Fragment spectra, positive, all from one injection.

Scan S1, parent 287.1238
55.056  6, 68.052  4, 70.067  12, 71.073  4, 72.084  4, 84.045  14 (C4H6NO+), 84.082  36, 96.046  5, 98.095  4, 116.071  4, 130.086  100 (C6H12NO2+), 138.092  21 (C8H12NO+), 144.101  8, 144.114  4, 155.070  3, 156.100  4, 185.127  5, 195.107  4, 213.114  4 (C11H17O4+ loss of CH2N2O2), 223.098  3, 241.119  45 (C11H17N2O4+ loss of CH2O2), 269.104  5
Best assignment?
Ion C12H19N2O6+, likely [M+H]+ of C12H18N2O6; structure open. (p = 0.73). RT 3.9 min.

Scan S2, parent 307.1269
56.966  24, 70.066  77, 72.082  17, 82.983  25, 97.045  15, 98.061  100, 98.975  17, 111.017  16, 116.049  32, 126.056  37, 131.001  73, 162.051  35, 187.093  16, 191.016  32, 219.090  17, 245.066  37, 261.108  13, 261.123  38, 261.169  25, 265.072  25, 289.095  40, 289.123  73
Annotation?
Tentative composition C15H19N2O5+. The call may need more than this one scan. RT 3.9 min.

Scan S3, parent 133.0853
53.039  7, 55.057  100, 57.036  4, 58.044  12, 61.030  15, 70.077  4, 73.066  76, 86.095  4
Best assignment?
Ion C6H13O3+, likely [M+H]+ of C6H12O3; structure open. Some main peaks are unassigned, so the spectrum may be mixed. RT 3.9 min.

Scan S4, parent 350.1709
70.067  24, 103.056  9, 116.072  47, 120.081  100 (C8H10N+), 125.038  6, 130.055  5, 133.061  5 (C4H9N2O3+), 134.020  5, 144.079  8, 158.064  5, 162.092  14 (C10H12NO+), 190.068  6, 197.125  21, 203.102  29 (C8H15N2O4+), 207.112  32 (C11H15N2O2+), 226.110  5, 232.106  6, 235.105  12, 262.121  7, 286.120  16 (C15H16N3O3+ loss of C2H8O2), 332.129  8, 332.196  8
What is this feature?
Ion C17H24N3O5+, likely [M+H]+ of C17H23N3O5; structure open. (p = 0.73). RT 3.9 min.
Candidates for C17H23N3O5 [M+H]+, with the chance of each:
- Phe-Ser-Pro, NC(Cc1ccccc1)C(=O)NC(CO)C(=O)N1CCCC1C(=O)O 26%
- Ser-Phe-Pro, NC(CO)C(=O)NC(Cc1ccccc1)C(=O)N1CCCC1C(=O)O 23%
- something else 51%

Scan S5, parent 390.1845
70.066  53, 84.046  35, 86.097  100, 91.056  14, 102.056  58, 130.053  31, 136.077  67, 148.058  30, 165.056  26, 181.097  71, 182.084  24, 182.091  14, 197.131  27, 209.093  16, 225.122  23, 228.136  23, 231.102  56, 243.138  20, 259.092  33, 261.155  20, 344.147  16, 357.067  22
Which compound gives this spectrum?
By mass alone: 102.056 C4H8NO2+, 86.097 C5H12N+, 70.066 C4H8N+. Often a marker: 86.097 (leucine or isoleucine immonium), 70.066 (proline immonium); isomers are possible. RT 3.9 min.

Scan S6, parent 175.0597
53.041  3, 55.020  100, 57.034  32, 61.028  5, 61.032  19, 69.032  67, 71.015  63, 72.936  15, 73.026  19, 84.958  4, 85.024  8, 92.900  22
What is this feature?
Tentative composition C7H11O5+. The call may need more than this one scan. Some main peaks are unassigned, so the spectrum may be mixed. RT 3.9 min.

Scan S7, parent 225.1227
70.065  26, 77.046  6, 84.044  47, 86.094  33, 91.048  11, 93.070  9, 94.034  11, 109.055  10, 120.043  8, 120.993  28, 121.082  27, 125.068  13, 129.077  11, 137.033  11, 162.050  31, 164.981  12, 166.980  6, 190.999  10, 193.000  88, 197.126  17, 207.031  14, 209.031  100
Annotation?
Tentative composition C11H17N2O3+. The call may need more than this one scan. Some main peaks are unassigned, so the spectrum may be mixed. RT 3.9 min.

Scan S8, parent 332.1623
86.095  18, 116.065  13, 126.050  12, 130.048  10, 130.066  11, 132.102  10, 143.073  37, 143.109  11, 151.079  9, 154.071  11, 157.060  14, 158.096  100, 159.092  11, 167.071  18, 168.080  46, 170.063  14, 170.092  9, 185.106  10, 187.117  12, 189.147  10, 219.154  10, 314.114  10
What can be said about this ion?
By mass alone: 130.066 C9H8N+. Formula candidates: C14H26N3O4S+ 0.21. RT 3.9 min.

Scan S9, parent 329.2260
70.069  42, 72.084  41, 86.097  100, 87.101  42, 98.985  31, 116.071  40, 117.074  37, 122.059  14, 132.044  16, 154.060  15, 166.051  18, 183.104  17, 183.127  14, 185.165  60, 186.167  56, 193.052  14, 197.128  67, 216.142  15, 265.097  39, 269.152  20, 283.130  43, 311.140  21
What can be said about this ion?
Composition C16H30N3O4+; not identified further. What was isolated is the M+1 isotope of that ion. RT 4.0 min.

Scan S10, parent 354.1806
67.056  2, 84.082  6 (C5H10N+), 91.055  14 (C7H7+), 96.045  6 (C5H6NO+), 103.057  2, 112.075  5 (C6H10NO+), 115.054  2, 119.070  2, 120.081  14 (C8H10N+), 128.048  2, 130.063  10, 136.071  5 (C3H10N3O3+), 147.094  3, 175.085  21 (C10H11N2O+), 186.127  8 (C13H16N+), 194.078  5, 203.081  6 (C11H11N2O2+), 231.147  16, 259.143  58 (C15H19N2O2+ loss of C5H5NO), 283.128  5, 336.120  2, 354.180  100 (precursor)
What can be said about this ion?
Ion C20H24N3O3+, likely [M+H]+ of C20H23N3O3; structure open. (p = 0.89). RT 4.0 min.

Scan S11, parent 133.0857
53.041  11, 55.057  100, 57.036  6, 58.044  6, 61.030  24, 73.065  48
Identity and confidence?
Ion C6H13O3+, likely [M+H]+ of C6H12O3; structure open. Some main peaks are unassigned, so the spectrum may be mixed. RT 4.0 min.

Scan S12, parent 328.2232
69.072  10, 70.067  47, 72.082  38, 85.042  4, 86.098  100 (C5H12N+), 98.096  4 (C6H12N+), 116.071  58 (C5H10NO2+), 127.088  4, 154.068  4, 155.081  7 (C7H11N2O2+), 185.165  88 (C10H21N2O+), 212.128  6 (C11H18NO3+), 213.159  22 (C11H21N2O2+), 215.142  7, 219.066  5, 222.163  5, 223.144  10 (C12H19N2O2+), 241.156  4 (C12H21N2O3+ loss of C4H9NO), 265.162  10, 268.176  4, 269.150  42 (C13H21N2O4+ loss of C3H9N), 310.186  4
Annotation?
[M+H]+ of C16H29N3O4; a weak lead is Leu-Val-Pro, CC(C)CC(N)C(=O)NC(C(=O)N1CCCC1C(=O)O)C(C)C or something close to it. (p = 0.52). RT 4.0 min.
Candidates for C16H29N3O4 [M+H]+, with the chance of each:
- Ile-Val-Pro, CCC(C)C(N)C(=O)NC(C(=O)N1CCCC1C(=O)O)C(C)C 10%
- Val-Ile-Pro, CCC(C)C(NC(=O)C(N)C(C)C)C(=O)N1CCCC1C(=O)O 8%
- Leu-Val-Pro, CC(C)CC(N)C(=O)NC(C(=O)N1CCCC1C(=O)O)C(C)C 6%
- Val-Leu-Pro, CC(C)CC(NC(=O)C(N)C(C)C)C(=O)N1CCCC1C(=O)O 4%
- something else 72%

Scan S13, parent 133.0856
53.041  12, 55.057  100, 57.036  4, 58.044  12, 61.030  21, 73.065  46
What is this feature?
Composition C6H13O3+; not identified further. Possibly formed in the source. Some main peaks are unassigned, so the spectrum may be mixed. RT 4.0 min.

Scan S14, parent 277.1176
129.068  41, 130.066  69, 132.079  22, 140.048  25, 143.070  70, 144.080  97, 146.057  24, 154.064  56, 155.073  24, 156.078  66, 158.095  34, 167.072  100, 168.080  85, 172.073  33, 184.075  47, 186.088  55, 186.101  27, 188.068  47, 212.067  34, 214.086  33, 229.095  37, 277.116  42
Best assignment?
Formula candidates: C14H17N2O4+ 0.60. The first would be C14H16N2O4 as [M+H]+. Assuming C14H17N2O4+: peaks explained: 214.086 C13H12NO2+, 184.075 C12H10NO+, 168.080 C12H10N+, 144.080 C10H10N+, 143.070 C7H11O3+, 130.066 C9H8N+. RT 4.0 min.

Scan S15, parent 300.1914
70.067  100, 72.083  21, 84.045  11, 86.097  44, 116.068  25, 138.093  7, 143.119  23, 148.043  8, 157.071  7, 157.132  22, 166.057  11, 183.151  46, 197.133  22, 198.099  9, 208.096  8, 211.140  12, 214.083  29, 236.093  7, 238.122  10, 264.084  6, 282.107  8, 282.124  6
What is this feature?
Ion C14H26N3O4+, likely [M+H]+ of C14H25N3O4; structure open. RT 4.0 min.

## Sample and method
Source given for the study: vinegar
Mass spectrometer: Agilent 5977B,  TripleTOF5600
Material: commercial vinegar
Project: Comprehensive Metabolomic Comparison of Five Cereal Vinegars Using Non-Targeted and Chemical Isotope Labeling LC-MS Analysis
